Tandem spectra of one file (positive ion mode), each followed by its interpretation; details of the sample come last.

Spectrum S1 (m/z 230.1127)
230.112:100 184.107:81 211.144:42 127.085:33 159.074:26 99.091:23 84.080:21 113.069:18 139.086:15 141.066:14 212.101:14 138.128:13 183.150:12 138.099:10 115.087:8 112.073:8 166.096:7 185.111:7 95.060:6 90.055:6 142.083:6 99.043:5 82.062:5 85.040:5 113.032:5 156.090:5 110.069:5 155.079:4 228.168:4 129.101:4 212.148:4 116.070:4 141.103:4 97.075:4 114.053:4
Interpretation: Best ion formula, uncertain: C9H16N3O4+. A better scan would help confirm this. Elutes at 55 s.

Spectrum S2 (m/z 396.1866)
200.127:100[C10H18NO3+] 246.133:86[C11H20NO5+] 228.121:29 131.057:16 218.137:14[C10H20NO4+] 247.137:14 201.130:12 332.171:9[C15H26NO7+] 86.096:9[C5H12N+] 87.031:7 182.118:7[C10H16NO2+] 164.106:6[C10H14NO+] 210.112:5[C11H16NO3+] 110.069:5 190.069:5 97.029:5[C5H5O2+] 263.099:4
Interpretation: C16H30NO10+; most likely C16H29NO10 as [M+H]+. No structure assigned. Elutes at 57 s.

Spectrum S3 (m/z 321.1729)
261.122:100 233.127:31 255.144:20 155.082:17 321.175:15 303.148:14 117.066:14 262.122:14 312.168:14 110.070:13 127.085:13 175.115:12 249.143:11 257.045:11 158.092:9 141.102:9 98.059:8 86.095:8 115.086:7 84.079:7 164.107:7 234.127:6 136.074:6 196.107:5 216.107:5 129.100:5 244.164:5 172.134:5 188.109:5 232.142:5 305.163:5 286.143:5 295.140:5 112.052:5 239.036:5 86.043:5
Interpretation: Mass differences fit C6H10O4 to 175.115. Low-mass fragments fit 164.107 C10H14NO+, 117.066 C4H9N2O2+, 115.086 C5H11N2O+, 110.070 C5H8N3+. No formula scored well. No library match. Elutes at 59 s.

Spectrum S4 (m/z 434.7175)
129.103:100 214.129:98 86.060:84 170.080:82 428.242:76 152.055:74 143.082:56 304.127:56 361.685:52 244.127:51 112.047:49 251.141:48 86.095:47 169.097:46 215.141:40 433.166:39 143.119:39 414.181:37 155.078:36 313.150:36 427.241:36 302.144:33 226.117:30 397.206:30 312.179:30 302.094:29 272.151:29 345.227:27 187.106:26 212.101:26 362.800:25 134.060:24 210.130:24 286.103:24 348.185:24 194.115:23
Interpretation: Low-mass fragments fit 143.119 C7H15N2O+, 129.103 C6H13N2O+, 86.060 C4H8NO+. No formula scored well. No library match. Elutes at 59 s.

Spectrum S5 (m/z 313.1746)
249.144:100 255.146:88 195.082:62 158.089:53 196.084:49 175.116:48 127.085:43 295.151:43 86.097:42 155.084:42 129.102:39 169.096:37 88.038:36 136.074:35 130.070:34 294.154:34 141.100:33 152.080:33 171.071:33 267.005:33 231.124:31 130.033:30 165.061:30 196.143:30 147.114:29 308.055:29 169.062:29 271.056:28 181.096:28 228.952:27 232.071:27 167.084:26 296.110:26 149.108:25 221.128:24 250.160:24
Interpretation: Low-mass fragments fit 149.108 C9H13N2+, 86.097 C5H12N+. No formula scored well. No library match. Elutes at 61 s.

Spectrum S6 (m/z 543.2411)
187.107:100[C8H15N2O3+] 244.129:38[C10H18N3O4+] 357.178:34[C15H25N4O6+] 171.078:18 188.108:17 358.181:16 159.074:14 155.079:13 152.059:12 189.084:12 86.061:10[C4H8NO+] 301.147:9[C7H21N6O7+] 416.184:9[C21H26N3O6+] 141.102:8[C7H13N2O+] 404.211:8 319.080:8[C16H15O7+] 183.081:8[C13H11O+] 418.180:7 245.071:7[C16H9N2O+] 311.175:7[C19H23N2O2+] 369.168:7 373.179:7 252.982:6 173.057:6[C7H5N6+] 246.131:6 399.086:6 345.151:6 359.178:6[C11H27N4O9+] 156.082:6 527.940:6 115.084:6 171.112:6 310.167:6 392.205:6 423.199:6 494.771:6
Interpretation: C22H35N6O10+; most likely C22H34N6O10 as [M+H]+. No structure assigned. A better scan would help confirm this. Elutes at 61 s.

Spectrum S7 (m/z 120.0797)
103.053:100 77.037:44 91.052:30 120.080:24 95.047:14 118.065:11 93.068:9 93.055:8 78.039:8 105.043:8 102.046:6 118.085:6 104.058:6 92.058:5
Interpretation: Mass differences fit NH3 to 103.053. Low-mass fragments fit 118.065 C8H8N+, 93.055 C3H9O3+. No formula scored well. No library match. Elutes at 64 s.

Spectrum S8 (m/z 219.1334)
86.096:100[C5H12N+] 132.099:20 136.926:19 173.132:14 84.080:11[C5H10N+] 112.020:9 154.032:8 128.109:8 175.116:8 118.086:7[C5H12NO2+] 190.066:7 216.080:7 95.023:7 93.072:7 110.068:6 129.099:6 132.122:6 133.038:6 186.002:6 136.111:6 84.042:6 158.061:6 188.072:6 123.078:5 123.053:5 182.962:5 87.101:5 98.093:5 116.069:5 138.858:5 157.019:5 175.081:5 122.942:5 135.880:5 136.072:5 154.124:5
Interpretation: C9H19N2O4+; most likely C9H18N2O4 as [M+H]+. No structure assigned. Likely class: Carboxylic acids and derivatives. Elutes at 65 s.

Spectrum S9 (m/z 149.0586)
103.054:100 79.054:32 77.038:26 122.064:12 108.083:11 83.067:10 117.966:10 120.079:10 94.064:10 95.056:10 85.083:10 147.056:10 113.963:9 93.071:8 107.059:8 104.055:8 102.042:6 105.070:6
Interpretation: Mass differences fit CH2O2 to 103.054. Low-mass fragments fit 105.070 C8H9+, 103.054 C8H7+, 79.054 C6H7+, 77.038 C6H5+. No formula scored well. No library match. Elutes at 65 s.

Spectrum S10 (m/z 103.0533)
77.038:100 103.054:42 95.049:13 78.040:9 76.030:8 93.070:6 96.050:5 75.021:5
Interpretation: Low-mass fragments fit 77.038 C6H5+. No formula scored well. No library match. Elutes at 66 s.

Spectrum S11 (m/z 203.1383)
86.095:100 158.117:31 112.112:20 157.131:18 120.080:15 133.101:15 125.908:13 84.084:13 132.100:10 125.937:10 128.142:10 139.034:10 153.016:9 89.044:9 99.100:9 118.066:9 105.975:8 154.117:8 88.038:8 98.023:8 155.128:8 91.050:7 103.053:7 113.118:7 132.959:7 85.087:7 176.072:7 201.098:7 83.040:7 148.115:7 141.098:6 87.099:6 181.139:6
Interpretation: Best ion formula, uncertain: C9H19N2O3+. Much of the strong signal is not assigned to this ion. Elutes at 67 s.

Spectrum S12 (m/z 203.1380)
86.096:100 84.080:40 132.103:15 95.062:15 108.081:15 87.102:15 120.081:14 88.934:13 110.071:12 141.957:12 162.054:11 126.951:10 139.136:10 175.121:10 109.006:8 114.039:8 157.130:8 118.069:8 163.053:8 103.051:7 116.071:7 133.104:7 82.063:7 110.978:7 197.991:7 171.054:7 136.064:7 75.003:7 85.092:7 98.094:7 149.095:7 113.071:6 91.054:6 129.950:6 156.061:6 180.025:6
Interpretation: Best ion formula, uncertain: C9H19N2O3+. Elutes at 67 s.

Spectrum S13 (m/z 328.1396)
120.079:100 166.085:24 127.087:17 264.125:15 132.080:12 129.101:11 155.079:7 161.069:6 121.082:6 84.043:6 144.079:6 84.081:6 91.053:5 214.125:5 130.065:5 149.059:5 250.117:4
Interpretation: Ion formula C15H22NO7+; adduct and structure open. A better scan would help confirm this. Elutes at 69 s.

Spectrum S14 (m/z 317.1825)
86.095:100[C5H12N+] 143.116:98 152.057:36[C7H8N2O2+•] 84.044:20[C4H6NO+] 110.069:19 170.043:15[C5H6N4O3+•] 84.079:14 208.059:12 147.075:11 172.077:10 189.087:9[C7H13N2O4+] 130.048:9 194.070:9 113.070:9[C5H9N2O+] 173.133:8 228.065:8 233.130:8 128.095:8 141.101:8 100.075:8[C5H10NO+] 217.939:7 130.083:7 171.112:7[C8H15N2O2+] 136.032:7 301.107:7 112.019:6 150.034:6 75.057:6 155.115:6 124.040:6[C6H6NO2+] 146.061:6 228.032:6 144.010:6 171.074:6 119.056:6 197.100:6
Interpretation: C13H25N4O5+; most likely C13H24N4O5 as [M+H]+. No structure assigned. A better scan would help confirm this. Elutes at 72 s.
Possible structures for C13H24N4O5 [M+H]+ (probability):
Gly-Leu-Gln, CC(C)CC(NC(=O)CN)C(=O)NC(CCC(N)=O)C(=O)O: 0.14
Gly-Ile-Gln, CCC(C)C(NC(=O)CN)C(=O)NC(CCC(N)=O)C(=O)O: 0.10
not listed: 0.76

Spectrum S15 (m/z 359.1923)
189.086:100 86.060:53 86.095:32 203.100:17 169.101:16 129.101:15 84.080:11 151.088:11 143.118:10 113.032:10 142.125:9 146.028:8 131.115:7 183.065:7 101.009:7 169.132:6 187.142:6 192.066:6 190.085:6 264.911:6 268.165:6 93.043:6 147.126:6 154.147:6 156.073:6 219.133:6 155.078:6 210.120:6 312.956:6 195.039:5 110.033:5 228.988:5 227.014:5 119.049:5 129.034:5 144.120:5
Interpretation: Best ion formula, uncertain: C15H27N4O6+. A better scan would help confirm this. Elutes at 74 s.

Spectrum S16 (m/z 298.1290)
234.112:100[C13H16NO3+] 136.060:71[C4H10NO4+] 132.081:34[C9H10N+] 91.054:29[C7H7+] 120.082:24[C8H10N+] 174.094:19 105.070:19[C8H9+] 235.117:18 170.095:17 131.061:16 87.033:16 110.069:16 85.028:15[C4H5O2+] 162.092:15[C10H12NO+] 262.105:15 144.083:15 146.063:15 84.961:13 133.080:13 157.090:13[C11H11N+•] 280.118:13[C14H18NO5+] 121.081:12 156.070:12 101.026:12 200.129:12 169.049:11[C8H9O4+] 84.081:11[C5H10N+] 278.122:11 169.993:10 129.136:10 289.087:10 142.056:10 158.096:9[C11H12N+] 253.108:9[C13H17O5+] 164.075:9 182.046:9
Interpretation: Best ion formula, uncertain: C14H20NO6+. Elutes at 74 s.

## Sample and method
MS platform: maXis
Extract: methanol
Run type: medium control
Method: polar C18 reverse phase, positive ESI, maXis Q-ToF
Strain: Bacteroides dorei 5_1_36/D4
Time: 72 h anaerobic incubation
Medium: fecal culture medium with bile salts
Study: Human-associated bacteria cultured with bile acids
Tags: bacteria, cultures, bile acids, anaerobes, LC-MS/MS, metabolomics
